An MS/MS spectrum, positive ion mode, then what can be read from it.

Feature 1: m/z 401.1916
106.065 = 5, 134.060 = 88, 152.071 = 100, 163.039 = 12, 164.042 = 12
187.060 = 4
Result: Tentative composition C18H29N2O8+. Another ion of the same compound would help confirm this. Estimated probability 0.76. Elutes at 3.7 min.

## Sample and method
Sample origin: Prunus africana
Instrument: Orbitrap Fusion
This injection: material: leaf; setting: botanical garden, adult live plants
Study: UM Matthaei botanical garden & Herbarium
Tags: Plant peptides
